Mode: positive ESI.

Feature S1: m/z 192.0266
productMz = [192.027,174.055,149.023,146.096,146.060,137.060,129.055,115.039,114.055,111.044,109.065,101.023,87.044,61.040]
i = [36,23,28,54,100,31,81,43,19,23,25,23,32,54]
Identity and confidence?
Composition C7H7NNaO4+; not identified further. Another ion of the same compound would help confirm this. Much of the strong signal is not assigned to this ion. It comes off at 0.6 min.

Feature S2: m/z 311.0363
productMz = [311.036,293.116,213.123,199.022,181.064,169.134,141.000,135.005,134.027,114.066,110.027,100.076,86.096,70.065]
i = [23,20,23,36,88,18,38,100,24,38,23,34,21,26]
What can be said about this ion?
Losses from the precursor: C6H8O6 to 135.005. Low-mass fragments fit 100.076 C5H10NO+, 86.096 C5H12N+, 70.065 C4H8N+. Formula candidates: C9H15N2O6S2+ 0.16. It comes off at 0.4 min.

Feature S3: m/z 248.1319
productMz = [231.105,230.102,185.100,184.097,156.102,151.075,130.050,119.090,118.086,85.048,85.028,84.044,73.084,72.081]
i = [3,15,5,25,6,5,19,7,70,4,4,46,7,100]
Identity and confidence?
[M+H]+ of C10H18N2O5; best candidate, uncertain: gamma-glutamylvaline, CC(C)C(NC(=O)CCC(N)C(=O)O)C(=O)O. Likely class: Carboxylic acids and derivatives. What was isolated is the M+1 isotope of that ion. Estimated probability 0.65. It comes off at 0.4 min.

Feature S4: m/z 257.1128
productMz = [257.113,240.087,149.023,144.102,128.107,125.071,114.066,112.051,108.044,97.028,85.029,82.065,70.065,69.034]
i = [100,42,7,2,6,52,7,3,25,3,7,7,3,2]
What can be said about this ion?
[M+H]+ of C11H16N2O5; best candidate, uncertain: 1-(beta-Ribofuranosyl)-1,4-dihydronicotinamide, NC(=O)C1=CN(C2OC(CO)C(O)C2O)C=CC1. Estimated probability 0.56. It comes off at 0.4 min.
Candidates for C11H16N2O5 [M+H]+, with the chance of each: 56% 1-(beta-Ribofuranosyl)-1,4-dihydronicotinamide, NC(=O)C1=CN(C2OC(CO)C(O)C2O)C=CC1; 3% NC(=O)C1=CN(C2(O)COC(CO)C2O)C=CC1; 41% not listed
Fragment ions: 69.034 C4H5O+; 70.065 C4H8N+; 82.065 C5H8N+; 85.029 C4H5O2+; 97.028 C5H5O2+; 108.044 C6H6NO+; 125.071 C6H9N2O+; 128.107 C7H14NO+; 149.023 C8H5O3+; 240.087 C11H14NO5+; 257.113 C11H17N2O5+ precursor

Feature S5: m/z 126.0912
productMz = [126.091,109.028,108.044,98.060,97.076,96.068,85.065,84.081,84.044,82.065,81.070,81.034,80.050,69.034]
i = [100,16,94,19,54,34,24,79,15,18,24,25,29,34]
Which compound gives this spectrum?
Composition C7H12NO+; not identified further. Estimated probability 0.97. It comes off at 0.5 min.
Fragment ions: 69.034 C4H5O+; 80.050 C5H6N+; 81.034 C5H5O+; 81.070 C6H9+; 82.065 C5H8N+; 84.044 C4H6NO+; 84.081 C5H10N+; 85.065 C5H9O+; 98.060 C5H8NO+; 126.091 C7H12NO+ precursor

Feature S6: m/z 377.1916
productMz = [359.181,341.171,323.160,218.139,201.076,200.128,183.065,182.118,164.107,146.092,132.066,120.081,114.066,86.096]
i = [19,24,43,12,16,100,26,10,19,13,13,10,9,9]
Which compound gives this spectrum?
Ion C16H29N2O8+, likely [M+H]+ of C16H28N2O8; structure open. Estimated probability 0.77. It comes off at 0.5 min.
Fragment ions: 86.096 C5H12N+; 120.081 C8H10N+; 132.066 C5H10NO3+; 164.107 C10H14NO+; 182.118 C10H16NO2+; 183.065 C9H11O4+; 200.128 C10H18NO3+; 201.076 C9H13O5+; 218.139 C10H20NO4+; 323.160 C16H23N2O5+; 341.171 C16H25N2O6+; 359.181 C16H27N2O7+

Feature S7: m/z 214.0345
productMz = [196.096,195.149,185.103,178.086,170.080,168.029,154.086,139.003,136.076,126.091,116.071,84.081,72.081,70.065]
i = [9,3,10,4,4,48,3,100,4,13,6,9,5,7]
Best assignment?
Ion formula probably C8H8NO6+. This spectrum alone may not be enough to confirm it. Estimated probability 0.78. It comes off at 0.5 min.
Candidates for C8H7NO6 [M+H]+, with the chance of each: 51% 5-((carboxymethyl)-carbamoyl)furan-2-carboxylic acid, O=C(O)CNC(=O)c1ccc(C(=O)O)o1; 49% not listed
Fragment ions: 168.029 C7H6NO4+

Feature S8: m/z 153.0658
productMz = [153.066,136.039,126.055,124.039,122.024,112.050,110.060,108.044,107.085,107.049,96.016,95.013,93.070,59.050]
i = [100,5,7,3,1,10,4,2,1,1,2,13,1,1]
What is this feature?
[M+H]+ of C7H8N2O2; best candidate, uncertain: N1-Methyl-2-pyridone-5-carboxamide, Cn1cc(C(N)=O)ccc1=O. Likely class: Pyridines and derivatives. Estimated probability 0.58. It comes off at 0.6 min.
Candidates for C7H8N2O2 [M+H]+, with the chance of each: 58% N1-Methyl-2-pyridone-5-carboxamide, Cn1cc(C(N)=O)ccc1=O; 42% not listed
Fragment ions: 59.050 C3H7O+; 95.013 C5H3O2+; 108.044 C6H6NO+; 110.060 C6H8NO+; 122.024 C6H4NO2+; 124.039 C6H6NO2+; 126.055 C6H8NO2+; 136.039 C7H6NO2+; 153.066 C7H9N2O2+ precursor

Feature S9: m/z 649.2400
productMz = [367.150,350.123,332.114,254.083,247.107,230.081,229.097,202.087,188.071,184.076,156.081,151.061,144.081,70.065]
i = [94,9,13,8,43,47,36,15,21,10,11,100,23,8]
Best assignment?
Low-mass fragments fit 156.081 C11H10N+, 144.081 C10H10N+, 70.065 C4H8N+. It comes off at 0.5 min.

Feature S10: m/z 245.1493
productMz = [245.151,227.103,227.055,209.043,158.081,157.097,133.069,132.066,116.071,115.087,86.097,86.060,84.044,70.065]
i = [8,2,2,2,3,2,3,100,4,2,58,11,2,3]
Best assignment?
[M+H]+ of C11H20N2O4; probably CC(C)CC(N)C(=O)N1CC(O)CC1C(=O)O or a near isomer. Likely class: Carboxylic acids and derivatives. Estimated probability 0.70. It comes off at 0.4 min.
Candidates for C11H20N2O4 [M+H]+, with the chance of each: 70% CC(C)CC(N)C(=O)N1CC(O)CC1C(=O)O; 13% isoleucyl-hydroxyproline, CCC(C)C(N)C(=O)N1CC(O)CC1C(=O)O; 17% not listed
Fragment ions: 86.060 C4H8NO+; 86.097 C5H12N+; 132.066 C5H10NO3+; 245.151 C11H21N2O4+ precursor

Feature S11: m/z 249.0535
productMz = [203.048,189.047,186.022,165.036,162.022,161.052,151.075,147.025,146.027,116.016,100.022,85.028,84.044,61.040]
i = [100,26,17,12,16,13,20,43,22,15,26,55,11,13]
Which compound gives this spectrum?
Ion C8H13N2O5S+, likely [M+H]+ of C8H12N2O5S; structure open. Likely class: Carboxylic acids and derivatives. Estimated probability 0.88. It comes off at 0.4 min.
Candidates for C8H12N2O5S [M+H]+, with the chance of each: 11% CC1(C(=O)O)NC(C(=O)NCC(=O)O)CS1 (in silico); 8% O=C(O)CNC(=O)C1CSCC(C(=O)O)N1 (in silico); 81% not listed
Fragment ions: 84.044 C4H6NO+; 85.028 C4H5O2+; 100.022 C4H6NS+; 116.016 C4H6NOS+; 146.027 C5H8NO2S+; 162.022 C5H8NO3S+; 186.022 C7H8NO3S+; 203.048 C7H11N2O3S+

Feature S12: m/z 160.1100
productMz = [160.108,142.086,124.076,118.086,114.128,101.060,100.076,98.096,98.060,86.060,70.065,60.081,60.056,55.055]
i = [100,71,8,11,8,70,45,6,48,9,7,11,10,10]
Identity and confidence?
Ion C6H14N3O2+, likely [M+H]+ of C6H13N3O2; structure open. Estimated probability 0.87. It comes off at 0.4 min.
Fragment ions: 55.055 C4H7+; 60.081 C3H10N+; 70.065 C4H8N+; 86.060 C4H8NO+; 98.060 C5H8NO+; 100.076 C5H10NO+; 101.060 C5H9O2+; 118.086 C5H12NO2+; 160.108 C6H14N3O2+ precursor

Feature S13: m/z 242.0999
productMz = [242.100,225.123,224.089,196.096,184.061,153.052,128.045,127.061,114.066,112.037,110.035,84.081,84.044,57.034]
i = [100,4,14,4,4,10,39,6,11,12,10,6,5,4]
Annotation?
Ion C9H17NNaO5+, likely [M+Na]+ of C9H17NO5; structure open. It comes off at 0.5 min.

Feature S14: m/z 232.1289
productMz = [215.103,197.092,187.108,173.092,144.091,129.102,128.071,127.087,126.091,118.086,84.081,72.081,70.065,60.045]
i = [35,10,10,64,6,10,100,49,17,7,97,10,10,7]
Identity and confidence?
[M+H]+ of C9H17N3O4; best candidate, uncertain: N-acetylhomocitrulline, CC(=O)NC(CCCCNC(N)=O)C(=O)O. Likely class: Carboxylic acids and derivatives. Estimated probability 0.57. It comes off at 0.4 min.
Candidates for C9H17N3O4 [M+H]+, with the chance of each: 57% N-acetylhomocitrulline, CC(=O)NC(CCCCNC(N)=O)C(=O)O; 4% 6-acetamido-2-(carbamoylamino)hexanoic acid, CC(=O)NCCCCC(NC(N)=O)C(=O)O; 39% not listed
Fragment ions: 60.045 C2H6NO+; 70.065 C4H8N+; 72.081 C4H10N+; 84.081 C5H10N+; 118.086 C5H12NO2+; 126.091 C7H12NO+; 127.087 C6H11N2O+; 128.071 C6H10NO2+; 129.102 C6H13N2O+; 173.092 C7H13N2O3+; 187.108 C8H15N2O3+; 197.092 C9H13N2O3+; 215.103 C9H15N2O4+

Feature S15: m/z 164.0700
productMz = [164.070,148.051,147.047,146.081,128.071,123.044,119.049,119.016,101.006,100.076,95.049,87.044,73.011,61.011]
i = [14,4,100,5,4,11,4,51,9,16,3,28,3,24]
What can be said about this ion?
Ion formula probably C9H10NO2+. A better scan would help confirm this. It comes off at 0.4 min.

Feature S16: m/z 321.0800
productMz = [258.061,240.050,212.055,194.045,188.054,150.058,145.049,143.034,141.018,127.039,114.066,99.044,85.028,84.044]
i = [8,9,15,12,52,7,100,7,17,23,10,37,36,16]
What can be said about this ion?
Ion formula probably C12H17O10+. Estimated probability 0.63. It comes off at 0.4 min.
Fragment ions: 85.028 C4H5O2+; 99.044 C5H7O2+; 127.039 C6H7O3+; 141.018 C6H5O4+; 143.034 C6H7O4+; 145.049 C6H9O4+

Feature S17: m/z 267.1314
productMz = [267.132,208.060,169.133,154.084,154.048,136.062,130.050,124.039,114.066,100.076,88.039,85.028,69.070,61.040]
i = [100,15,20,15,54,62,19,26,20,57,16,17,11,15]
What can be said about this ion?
Ion C11H20N2NaO4+, likely [M+Na]+ of C11H20N2O4; structure open. Likely class: Carboxylic acids and derivatives. Estimated probability 0.92. It comes off at 0.4 min.
Fragment ions: 69.070 C5H9+; 85.028 C4H5O2+; 88.039 C3H6NO2+; 100.076 C5H10NO+; 124.039 C6H6NO2+; 130.050 C5H8NO3+; 154.048 C5H9NNaO3+; 154.084 C6H13NNaO2+; 169.133 C9H17N2O+; 267.132 C11H20N2NaO4+ precursor

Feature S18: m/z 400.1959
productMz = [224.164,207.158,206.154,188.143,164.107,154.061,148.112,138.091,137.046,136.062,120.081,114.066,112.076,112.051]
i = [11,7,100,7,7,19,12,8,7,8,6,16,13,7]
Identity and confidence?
Ion formula probably C19H30NO8+. Likely class: Organooxygen compounds. Estimated probability 0.57. It comes off at 0.5 min.
Candidates for C19H29NO8 [M+H]+, with the chance of each: 8% Cc1cccc(N(CC(C)O)CC(C)OC2OC(C(=O)O)C(O)C(O)C2O)c1 (in silico); 4% CCC(O)(c1cccc(OC2OC(C(=O)O)C(O)C(O)C2O)c1)C(C)CNC; 88% not listed
Fragment ions: 112.076 C6H10NO+; 120.081 C8H10N+; 138.091 C8H12NO+; 148.112 C10H14N+; 164.107 C10H14NO+; 188.143 C13H18N+; 206.154 C13H20NO+; 224.164 C13H22NO2+

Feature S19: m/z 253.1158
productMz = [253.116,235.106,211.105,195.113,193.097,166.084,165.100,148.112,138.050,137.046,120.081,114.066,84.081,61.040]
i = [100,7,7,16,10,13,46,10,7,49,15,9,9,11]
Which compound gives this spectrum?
Ion C10H18N2NaO4+, likely [M+Na]+ of C10H18N2O4; structure open. Estimated probability 0.78. It comes off at 0.5 min.
Candidates for C10H18N2O4 [M+Na]+, with the chance of each: 49% N,N'-Diacetyl-lysine, CC(=O)NCCCCC(NC(C)=O)C(=O)O; 51% not listed
Fragment ions: 84.081 C5H10N+; 120.081 C8H10N+; 165.100 C7H14N2NaO+; 166.084 C7H13NNaO2+; 193.097 C10H13N2O2+; 195.113 C10H15N2O2+; 211.105 C8H16N2NaO3+; 235.106 C10H16N2NaO3+; 253.116 C10H18N2NaO4+ precursor

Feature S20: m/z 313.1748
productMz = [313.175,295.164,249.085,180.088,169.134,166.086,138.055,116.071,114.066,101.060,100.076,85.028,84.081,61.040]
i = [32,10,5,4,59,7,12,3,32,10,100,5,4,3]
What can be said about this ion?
Losses from the precursor: H2O to 295.164. Low-mass fragments fit 169.134 C9H17N2O+, 138.055 C7H8NO2+, 101.060 C5H9O2+, 100.076 C5H10NO+, 85.028 C4H5O2+. It comes off at 0.5 min.

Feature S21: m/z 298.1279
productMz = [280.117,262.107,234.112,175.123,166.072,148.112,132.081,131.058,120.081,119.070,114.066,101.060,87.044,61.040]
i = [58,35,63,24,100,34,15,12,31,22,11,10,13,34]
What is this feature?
Ion formula probably C14H20NO6+. Estimated probability 0.81. It comes off at 0.5 min.
Fragment ions: 87.044 C4H7O2+; 101.060 C5H9O2+; 119.070 C5H11O3+; 120.081 C8H10N+; 132.081 C9H10N+; 148.112 C10H14N+; 234.112 C13H16NO3+; 262.107 C14H16NO4+; 280.117 C14H18NO5+

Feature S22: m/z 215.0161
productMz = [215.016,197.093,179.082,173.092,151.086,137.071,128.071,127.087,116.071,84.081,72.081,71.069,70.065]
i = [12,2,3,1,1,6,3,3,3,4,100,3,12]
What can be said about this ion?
No annotation. It comes off at 0.4 min.

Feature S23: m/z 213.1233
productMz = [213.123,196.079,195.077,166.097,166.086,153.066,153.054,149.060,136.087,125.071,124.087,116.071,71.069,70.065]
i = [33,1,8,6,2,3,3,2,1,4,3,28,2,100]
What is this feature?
[M+H]+ of C10H16N2O3; probably Pro-Pro, O=C(O)C1CCCN1C(=O)C1CCCN1 or a near isomer. Likely class: Carboxylic acids and derivatives. Estimated probability 0.72. It comes off at 0.4 min.
Candidates for C10H16N2O3 [M+H]+, with the chance of each: 72% Pro-Pro, O=C(O)C1CCCN1C(=O)C1CCCN1; 28% not listed
Fragment ions: 70.065 C4H8N+; 116.071 C5H10NO2+; 213.123 C10H17N2O3+ precursor

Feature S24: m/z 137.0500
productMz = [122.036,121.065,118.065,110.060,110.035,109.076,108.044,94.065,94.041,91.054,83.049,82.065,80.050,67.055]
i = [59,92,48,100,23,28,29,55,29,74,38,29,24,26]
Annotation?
No confident match or formula. It comes off at 0.5 min.

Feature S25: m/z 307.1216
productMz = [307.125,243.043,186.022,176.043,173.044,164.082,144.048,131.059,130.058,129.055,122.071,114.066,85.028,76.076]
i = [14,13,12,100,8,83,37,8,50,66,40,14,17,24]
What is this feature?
Composition C14H19N4O2S+; not identified further. A better scan would help confirm this. It comes off at 0.5 min.

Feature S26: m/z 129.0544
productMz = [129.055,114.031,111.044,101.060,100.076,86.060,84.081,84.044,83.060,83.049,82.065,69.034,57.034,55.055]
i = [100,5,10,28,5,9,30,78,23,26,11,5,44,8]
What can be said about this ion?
Losses from the precursor: H2O to 111.044, CO to 101.060, CH2O2 to 83.049, C2H2O3 to 55.055. Low-mass fragments fit 111.044 C6H7O2+, 101.060 C5H9O2+, 84.044 C4H6NO+, 83.060 C4H7N2+, 83.049 C5H7O+, 69.034 C4H5O+, 57.034 C3H5O+, 55.055 C4H7+. It comes off at 0.6 min.

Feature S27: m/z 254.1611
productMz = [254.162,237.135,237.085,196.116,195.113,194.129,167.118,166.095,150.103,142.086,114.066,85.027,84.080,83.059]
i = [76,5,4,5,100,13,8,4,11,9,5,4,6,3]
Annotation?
Tentatively Verpacamide A, NC(N)=NCCCC1NC(=O)C2CCCN2C1=O or a related isomer (C11H19N5O2, [M+H]+). Likely class: Carboxylic acids and derivatives. Estimated probability 0.56. It comes off at 0.4 min.
Candidates for C11H19N5O2 [M+H]+, with the chance of each: 56% Verpacamide A, NC(N)=NCCCC1NC(=O)C2CCCN2C1=O; 44% not listed
Fragment ions: 114.066 C4H8N3O+; 142.086 C7H12NO2+; 150.103 C8H12N3+; 167.118 C9H15N2O+; 194.129 C10H16N3O+; 195.113 C10H15N2O2+; 237.135 C11H17N4O2+; 254.162 C11H20N5O2+ precursor

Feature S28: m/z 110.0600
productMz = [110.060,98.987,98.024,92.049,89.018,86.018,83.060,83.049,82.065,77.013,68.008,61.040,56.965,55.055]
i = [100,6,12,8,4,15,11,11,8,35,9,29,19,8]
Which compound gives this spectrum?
Ion formula probably C6H8NO+. It comes off at 0.4 min.

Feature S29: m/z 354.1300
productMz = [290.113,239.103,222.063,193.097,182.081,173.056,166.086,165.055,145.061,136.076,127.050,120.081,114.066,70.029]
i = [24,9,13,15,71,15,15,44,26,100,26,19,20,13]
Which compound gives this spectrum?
Tentatively Asp-Gly-Tyr, NC(CC(=O)O)C(=O)NCC(=O)NC(Cc1ccc(O)cc1)C(=O)O or a related isomer (C15H19N3O7, [M+H]+). Estimated probability 0.59. It comes off at 0.5 min.
Candidates for C15H19N3O7 [M+H]+, with the chance of each: 59% Asp-Gly-Tyr, NC(CC(=O)O)C(=O)NCC(=O)NC(Cc1ccc(O)cc1)C(=O)O; 4% Gly-Asp-Tyr, NCC(=O)NC(CC(=O)O)C(=O)NC(Cc1ccc(O)cc1)C(=O)O; 37% not listed
Fragment ions: 70.029 C3H4NO+; 114.066 C4H8N3O+; 120.081 C8H10N+; 127.050 C5H7N2O2+; 136.076 C8H10NO+; 145.061 C5H9N2O3+; 165.055 C9H9O3+; 166.086 C9H12NO2+; 173.056 C6H9N2O4+; 182.081 C9H12NO3+; 193.097 C10H13N2O2+; 222.063 C10H10N2O4+•; 239.103 C11H15N2O4+; 290.113 C14H16N3O4+

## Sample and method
Organism: Homo sapiens
Instrument: Q Exactive
Preparation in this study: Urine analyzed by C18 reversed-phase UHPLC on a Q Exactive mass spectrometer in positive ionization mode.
Clinical group: type 1 diabetes
Material: urine
Method: C18 RP-UHPLC positive mode, Q Exactive
Title: SEED Grants - - Urine
